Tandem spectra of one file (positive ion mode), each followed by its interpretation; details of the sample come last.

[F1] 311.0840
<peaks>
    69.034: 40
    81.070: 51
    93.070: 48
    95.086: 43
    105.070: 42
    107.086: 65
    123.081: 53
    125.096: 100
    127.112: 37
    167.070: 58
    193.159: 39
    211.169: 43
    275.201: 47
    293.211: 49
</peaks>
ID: [M+H]+ of C12H14N4O4S; a weak lead is Sulfadimethoxine, COc1cc(NS(=O)(=O)c2ccc(N)cc2)nc(OC)n1 or something close to it. This scan alone may not settle the call. RT = 260 s.
Candidates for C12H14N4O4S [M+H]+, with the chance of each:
- Sulfadimethoxine, COc1cc(NS(=O)(=O)c2ccc(N)cc2)nc(OC)n1 (0.27)
- Sulfadoxine, COc1ncnc(NS(=O)(=O)c2ccc(N)cc2)c1OC (0.06)
- sulphamoprine, COc1cc(OC)nc(NS(=O)(=O)c2ccc(N)cc2)n1 (0.04)
- other (0.63)
Peak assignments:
- 69.034 = C4H5O+
- 81.070 = C6H9+
- 93.070 = C7H9+
- 95.086 = C7H11+
- 105.070 = C8H9+
- 107.086 = C8H11+
- 123.081 = C8H11O+
- 125.096 = C8H13O+
- 167.070 = C9H11O3+

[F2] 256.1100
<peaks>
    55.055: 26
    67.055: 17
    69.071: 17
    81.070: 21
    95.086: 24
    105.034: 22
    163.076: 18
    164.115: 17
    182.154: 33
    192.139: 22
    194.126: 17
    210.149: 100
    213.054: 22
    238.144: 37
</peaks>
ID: Best ion formula, uncertain: C13H19ClNO2+. This spectrum alone may not be enough to confirm it. RT = 266 s.
Candidates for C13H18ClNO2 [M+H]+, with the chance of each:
- Radafaxine, CC1NC(C)(C)COC1(O)c1cccc(Cl)c1 (0.17)
- hydroxybupropion, CC(NC(C)(C)CO)C(=O)c1cccc(Cl)c1 (0.03)
- 2-(4-chlorophenyl)-3,5,5-trimethylmorpholin-2-ol, CC1NC(C)(C)COC1(O)c1ccc(Cl)cc1 (0.03)
- other (0.77)
Peak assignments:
- 55.055 = C4H7+
- 67.055 = C5H7+
- 69.071 = C5H9+
- 81.070 = C6H9+
- 95.086 = C7H11+
- 105.034 = C7H5O+
- 163.076 = C10H11O2+ (C3H8ClN lost)
- 192.139 = C12H18NO+ (CHClO lost)
- 213.054 = C10H12ClNO2+•

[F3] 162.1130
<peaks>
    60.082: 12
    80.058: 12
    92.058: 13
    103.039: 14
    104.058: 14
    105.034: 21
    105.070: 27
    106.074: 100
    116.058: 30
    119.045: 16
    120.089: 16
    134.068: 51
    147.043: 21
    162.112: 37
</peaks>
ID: Ion formula C7H16NO3+; adduct and structure open. This scan alone may not settle the call. Some main peaks are unassigned, so the spectrum may be mixed. RT = 277 s

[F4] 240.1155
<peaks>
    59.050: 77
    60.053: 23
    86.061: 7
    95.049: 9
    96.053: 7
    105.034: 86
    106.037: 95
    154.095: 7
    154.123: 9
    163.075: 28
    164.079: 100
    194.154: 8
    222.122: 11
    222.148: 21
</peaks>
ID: Low-mass fragments fit 86.061 C4H8NO+, 59.050 C3H7O+. RT = 279 s

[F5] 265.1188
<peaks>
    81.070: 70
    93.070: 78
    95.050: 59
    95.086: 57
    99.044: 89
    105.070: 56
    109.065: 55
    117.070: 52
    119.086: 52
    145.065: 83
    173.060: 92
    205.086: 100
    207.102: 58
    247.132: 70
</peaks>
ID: Best ion formula, uncertain: C13H17N2O4+. RT = 287 s.
Peak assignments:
- 81.070 = C6H9+
- 93.070 = C7H9+
- 95.050 = C6H7O+
- 95.086 = C7H11+
- 99.044 = C5H7O2+
- 105.070 = C8H9+
- 109.065 = C7H9O+
- 117.070 = C9H9+
- 119.086 = C9H11+
- 145.065 = C10H9O+
- 173.060 = C11H9O2+ (C2H8N2O2 lost)
- 205.086 = C12H13O3+ (CH4N2O lost)
- 207.102 = C12H15O3+ (CH2N2O lost)

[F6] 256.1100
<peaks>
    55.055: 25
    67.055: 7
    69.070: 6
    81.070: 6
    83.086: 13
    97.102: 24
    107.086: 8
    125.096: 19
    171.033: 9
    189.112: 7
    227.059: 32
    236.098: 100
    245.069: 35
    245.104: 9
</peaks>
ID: Best ion formula, uncertain: C13H19ClNO2+. This scan alone may not settle the call. Some main peaks are unassigned, so the spectrum may be mixed. RT = 288 s

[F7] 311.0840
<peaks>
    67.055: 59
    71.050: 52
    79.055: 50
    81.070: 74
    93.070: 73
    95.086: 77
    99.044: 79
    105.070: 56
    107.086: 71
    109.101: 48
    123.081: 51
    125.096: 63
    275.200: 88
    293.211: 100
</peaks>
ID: Low-mass fragments fit 109.101 C8H13+, 107.086 C8H11+, 105.070 C8H9+, 95.086 C7H11+, 93.070 C7H9+, 81.070 C6H9+, 79.055 C6H7+, 71.050 C4H7O+, 67.055 C5H7+. RT = 317 s

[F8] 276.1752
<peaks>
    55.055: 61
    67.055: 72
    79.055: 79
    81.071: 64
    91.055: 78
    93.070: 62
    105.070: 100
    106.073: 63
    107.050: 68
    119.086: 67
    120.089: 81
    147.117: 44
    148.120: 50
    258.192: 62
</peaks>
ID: Best ion formula, uncertain: C20H22N+. This scan alone may not settle the call. RT = 322 s

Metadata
Source given for the study: chemicals
Mass spectrometer: Q Exactive Plus
Study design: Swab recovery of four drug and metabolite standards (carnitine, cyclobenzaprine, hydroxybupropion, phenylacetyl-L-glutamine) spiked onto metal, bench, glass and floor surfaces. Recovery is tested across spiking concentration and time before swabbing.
Dose: 0.000005 uM
Time: 45 min
Setting: Metal surface
Material: hydroxybupropion
Title: Swabbing Project Massive Documents data
